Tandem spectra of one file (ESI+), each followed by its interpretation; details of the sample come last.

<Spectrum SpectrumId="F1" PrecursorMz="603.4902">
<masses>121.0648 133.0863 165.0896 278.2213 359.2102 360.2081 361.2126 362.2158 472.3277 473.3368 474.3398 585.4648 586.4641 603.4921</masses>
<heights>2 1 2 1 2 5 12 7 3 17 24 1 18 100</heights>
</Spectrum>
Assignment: Neutral losses: NH3 to 586.4641. Small ions: 133.0863 C6H13O3+, 121.0648 C8H9O+. RT = 217 s

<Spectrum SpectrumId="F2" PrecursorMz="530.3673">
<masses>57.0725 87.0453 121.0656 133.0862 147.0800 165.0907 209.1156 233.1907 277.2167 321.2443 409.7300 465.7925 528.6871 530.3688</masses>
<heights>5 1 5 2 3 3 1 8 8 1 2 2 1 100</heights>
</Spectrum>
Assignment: Best ion formula, uncertain: C28H52NO8+. The call may need more than this one scan. RT = 222 s.
Annotated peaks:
- 147.0800 C10H11O+
- 165.0907 C10H13O2+
- 209.1156 C12H17O3+
- 233.1907 C16H25O+
- 277.2167 C18H29O2+
- 530.3688 precursor

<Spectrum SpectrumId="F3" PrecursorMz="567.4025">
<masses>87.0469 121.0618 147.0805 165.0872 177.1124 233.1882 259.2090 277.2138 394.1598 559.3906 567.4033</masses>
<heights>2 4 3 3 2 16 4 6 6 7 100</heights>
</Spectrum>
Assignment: Best ion formula, uncertain: C36H55O5+. A better scan would help confirm this. RT = 233 s

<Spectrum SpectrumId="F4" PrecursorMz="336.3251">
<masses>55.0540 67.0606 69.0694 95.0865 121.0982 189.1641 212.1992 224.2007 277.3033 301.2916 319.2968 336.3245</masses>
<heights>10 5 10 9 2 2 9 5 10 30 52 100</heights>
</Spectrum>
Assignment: Best ion formula, uncertain: C22H42NO+. A better scan would help confirm this. RT = 230 s

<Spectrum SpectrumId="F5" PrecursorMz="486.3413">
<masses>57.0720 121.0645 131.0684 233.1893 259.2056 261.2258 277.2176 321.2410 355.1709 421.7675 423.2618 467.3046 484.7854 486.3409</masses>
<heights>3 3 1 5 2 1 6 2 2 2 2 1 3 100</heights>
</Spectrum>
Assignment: Composition C26H48NO7+; not identified further. A better scan would help confirm this. RT = 232 s

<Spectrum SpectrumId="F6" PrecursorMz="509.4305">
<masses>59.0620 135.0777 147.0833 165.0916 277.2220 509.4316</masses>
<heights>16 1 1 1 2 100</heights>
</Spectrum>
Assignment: Best ion formula, uncertain: C30H57N2O4+. Another ion of the same compound would help confirm this. RT = 235 s

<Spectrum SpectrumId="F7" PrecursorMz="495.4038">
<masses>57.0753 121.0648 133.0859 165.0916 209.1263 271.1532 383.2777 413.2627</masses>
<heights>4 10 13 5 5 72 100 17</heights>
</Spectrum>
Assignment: Best ion formula, uncertain: C30H55O5+. RT = 230 s.
Annotated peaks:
- 121.0648 C8H9O+
- 165.0916 C10H13O2+
- 271.1532 C14H23O5+
- 383.2777 C22H39O5+

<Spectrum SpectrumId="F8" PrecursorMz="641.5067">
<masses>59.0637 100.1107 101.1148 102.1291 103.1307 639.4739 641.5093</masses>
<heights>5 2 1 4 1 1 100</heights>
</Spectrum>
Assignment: Best ion formula, uncertain: C36H69N2O7+. Another ion of the same compound would help confirm this. RT = 221 s

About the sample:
Sample origin: Rattus norvegicus
Treatment: rest (no exercise)
Strain: high capacity runner (HCR)
Material: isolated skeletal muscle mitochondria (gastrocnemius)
Method: positive mode
Dataset: Metabolomics Workbench ST000671 - GNPS - LCR/HCR rat mitochondrial study
